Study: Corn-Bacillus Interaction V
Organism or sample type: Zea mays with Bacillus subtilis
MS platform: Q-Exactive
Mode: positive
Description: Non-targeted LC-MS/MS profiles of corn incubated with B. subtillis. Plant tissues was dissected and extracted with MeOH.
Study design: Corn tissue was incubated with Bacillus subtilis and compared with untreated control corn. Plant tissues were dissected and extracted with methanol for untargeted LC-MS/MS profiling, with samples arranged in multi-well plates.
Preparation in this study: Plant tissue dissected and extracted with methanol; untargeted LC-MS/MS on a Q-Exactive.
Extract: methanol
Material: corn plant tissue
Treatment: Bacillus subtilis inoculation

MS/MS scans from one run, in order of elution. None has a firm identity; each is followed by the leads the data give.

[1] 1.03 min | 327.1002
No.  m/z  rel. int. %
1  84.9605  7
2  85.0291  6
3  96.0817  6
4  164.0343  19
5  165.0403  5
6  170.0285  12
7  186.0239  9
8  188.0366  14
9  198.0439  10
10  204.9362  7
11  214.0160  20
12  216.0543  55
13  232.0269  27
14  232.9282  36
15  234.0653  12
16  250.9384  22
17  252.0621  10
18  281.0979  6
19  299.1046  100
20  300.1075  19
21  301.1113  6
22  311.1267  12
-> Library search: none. No confident formula. Mass differences fit CO to 299.1046. Low-mass fragments fit 85.0291 C4H5O2+.

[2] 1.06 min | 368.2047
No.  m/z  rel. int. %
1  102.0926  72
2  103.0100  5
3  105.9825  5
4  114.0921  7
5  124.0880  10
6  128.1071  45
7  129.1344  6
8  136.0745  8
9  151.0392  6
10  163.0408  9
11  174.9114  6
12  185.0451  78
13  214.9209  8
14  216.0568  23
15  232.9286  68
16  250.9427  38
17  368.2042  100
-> Ion formula C17H31NNaO6+; adduct and structure open. Another ion of the same compound would help confirm this.

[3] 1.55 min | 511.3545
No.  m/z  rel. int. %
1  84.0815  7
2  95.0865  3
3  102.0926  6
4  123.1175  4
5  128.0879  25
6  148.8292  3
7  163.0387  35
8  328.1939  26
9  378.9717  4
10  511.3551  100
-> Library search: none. No confident formula. Low-mass fragments fit 84.0815 C5H10N+.

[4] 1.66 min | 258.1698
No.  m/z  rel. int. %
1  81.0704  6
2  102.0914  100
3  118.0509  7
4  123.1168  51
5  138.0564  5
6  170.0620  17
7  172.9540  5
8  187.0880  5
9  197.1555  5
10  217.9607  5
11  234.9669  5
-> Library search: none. Candidate ion formulas, none certain: C13H24NO4+ (score 0.53, explains 40%). Under C13H24NO4+: fragments: 102.0914 C5H12NO+, 81.0704 C6H9+.

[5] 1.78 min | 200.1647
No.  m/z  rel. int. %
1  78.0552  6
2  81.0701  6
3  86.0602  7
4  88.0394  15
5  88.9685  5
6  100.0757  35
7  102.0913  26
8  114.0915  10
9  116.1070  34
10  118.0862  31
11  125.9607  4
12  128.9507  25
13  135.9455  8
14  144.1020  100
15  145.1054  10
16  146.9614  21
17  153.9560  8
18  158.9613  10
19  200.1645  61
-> C11H22NO2+; most likely C11H21NO2 as [M+H]+. No structure assigned. Estimated probability 0.83.
Fragment ions: 78.0552 = C2H8NO2+ (C9H14 lost); 81.0701 = C6H9+ (C5H13NO2 lost); 86.0602 = C4H8NO+ (C7H14O lost); 88.0394 = C3H6NO2+ (C8H16 lost); 100.0757 = C5H10NO+ (C6H12O lost); 102.0913 = C5H12NO+ (C6H10O lost); 114.0915 = C6H12NO+ (C5H10O lost); 116.1070 = C6H14NO+ (C5H8O lost); 118.0862 = C5H12NO2+ (C6H10 lost); 144.1020 = C7H14NO2+ (C4H8 lost); 200.1645 = C11H22NO2+ (precursor)

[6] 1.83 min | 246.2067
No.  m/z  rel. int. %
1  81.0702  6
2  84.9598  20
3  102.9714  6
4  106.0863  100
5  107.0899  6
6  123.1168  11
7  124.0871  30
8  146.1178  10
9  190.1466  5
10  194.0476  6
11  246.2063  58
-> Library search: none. Candidate ion formulas, none certain: C13H28NO3+ (score 0.37, explains 45%). Low-mass fragments fit 146.1178 C7H16NO2+, 106.0863 C4H12NO2+.

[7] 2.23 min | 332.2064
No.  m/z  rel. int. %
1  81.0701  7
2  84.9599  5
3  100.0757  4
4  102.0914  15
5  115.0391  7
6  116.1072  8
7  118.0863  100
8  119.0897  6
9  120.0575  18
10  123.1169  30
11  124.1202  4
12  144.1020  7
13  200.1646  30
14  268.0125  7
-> Ion formula probably C16H30NO6+. Estimated probability 0.68.
Fragment ions: 81.0701 = C6H9+; 100.0757 = C5H10NO+; 102.0914 = C5H12NO+; 115.0391 = C5H7O3+; 116.1072 = C6H14NO+; 118.0863 = C5H12NO2+; 120.0575 = C8H8O+•; 144.1020 = C7H14NO2+ (C9H16O4 lost); 200.1646 = C11H22NO2+ (C5H8O4 lost)

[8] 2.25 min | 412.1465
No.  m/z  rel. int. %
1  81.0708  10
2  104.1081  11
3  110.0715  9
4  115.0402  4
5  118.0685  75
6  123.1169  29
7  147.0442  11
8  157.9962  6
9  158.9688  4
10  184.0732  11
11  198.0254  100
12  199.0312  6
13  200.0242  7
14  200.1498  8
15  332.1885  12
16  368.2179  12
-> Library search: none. No confident formula. Mass differences fit SO3 to 332.1885.

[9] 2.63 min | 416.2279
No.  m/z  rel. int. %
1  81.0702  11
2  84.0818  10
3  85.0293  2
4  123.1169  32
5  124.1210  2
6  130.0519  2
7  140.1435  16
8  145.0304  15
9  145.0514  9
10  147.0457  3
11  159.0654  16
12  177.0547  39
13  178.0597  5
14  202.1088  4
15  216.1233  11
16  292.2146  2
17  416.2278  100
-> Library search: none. No confident formula. Low-mass fragments fit 140.1435 C9H18N+, 81.0702 C6H9+.

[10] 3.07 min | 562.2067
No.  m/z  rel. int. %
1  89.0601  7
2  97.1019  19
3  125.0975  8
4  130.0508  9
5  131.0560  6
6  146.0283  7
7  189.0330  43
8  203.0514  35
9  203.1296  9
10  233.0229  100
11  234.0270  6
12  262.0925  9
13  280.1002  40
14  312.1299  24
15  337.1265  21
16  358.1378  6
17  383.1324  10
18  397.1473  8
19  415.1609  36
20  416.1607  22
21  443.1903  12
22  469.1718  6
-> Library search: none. No confident formula. Low-mass fragments fit 97.1019 C7H13+, 89.0601 C4H9O2+.

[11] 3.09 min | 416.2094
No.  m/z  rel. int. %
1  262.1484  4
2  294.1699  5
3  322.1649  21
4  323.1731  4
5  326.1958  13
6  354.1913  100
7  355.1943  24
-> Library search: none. Candidate ion formulas, none certain: C20H34NO6S+ (score 0.17, explains 79%).

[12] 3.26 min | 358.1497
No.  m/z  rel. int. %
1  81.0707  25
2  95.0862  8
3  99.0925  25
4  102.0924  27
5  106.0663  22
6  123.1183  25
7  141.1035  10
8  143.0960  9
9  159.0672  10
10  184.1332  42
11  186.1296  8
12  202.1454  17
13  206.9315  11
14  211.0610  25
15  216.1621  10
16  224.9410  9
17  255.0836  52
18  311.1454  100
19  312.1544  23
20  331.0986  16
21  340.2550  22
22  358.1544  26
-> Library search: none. No confident formula. Low-mass fragments fit 95.0862 C7H11+.

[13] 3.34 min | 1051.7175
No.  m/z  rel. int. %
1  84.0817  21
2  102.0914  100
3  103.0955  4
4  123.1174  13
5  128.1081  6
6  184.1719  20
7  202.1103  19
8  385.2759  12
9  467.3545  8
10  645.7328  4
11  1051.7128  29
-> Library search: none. No confident formula. Low-mass fragments fit 102.0914 C5H12NO+.

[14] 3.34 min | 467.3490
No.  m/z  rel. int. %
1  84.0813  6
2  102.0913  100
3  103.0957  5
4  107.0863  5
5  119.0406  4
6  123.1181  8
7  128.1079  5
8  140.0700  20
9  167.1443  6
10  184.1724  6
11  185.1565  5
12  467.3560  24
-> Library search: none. Candidate ion formulas, none certain: C26H47N2O5+ (score 0.16, explains 41%). Low-mass fragments fit 102.0913 C5H12NO+, 84.0813 C5H10N+.

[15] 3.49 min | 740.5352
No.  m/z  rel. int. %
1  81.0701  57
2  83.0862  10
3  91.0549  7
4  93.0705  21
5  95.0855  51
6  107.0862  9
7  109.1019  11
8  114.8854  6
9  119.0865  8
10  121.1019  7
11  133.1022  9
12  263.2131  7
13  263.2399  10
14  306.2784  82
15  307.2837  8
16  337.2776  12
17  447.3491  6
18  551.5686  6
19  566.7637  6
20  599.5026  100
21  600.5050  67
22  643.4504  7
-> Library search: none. Candidate ion formulas, none certain: C38H80NO8P2+ (score 0.19, explains 93%). Low-mass fragments fit 121.1019 C9H13+, 109.1019 C8H13+, 107.0862 C8H11+, 95.0855 C7H11+, 93.0705 C7H9+, 91.0549 C7H7+, 83.0862 C6H11+, 81.0701 C6H9+.
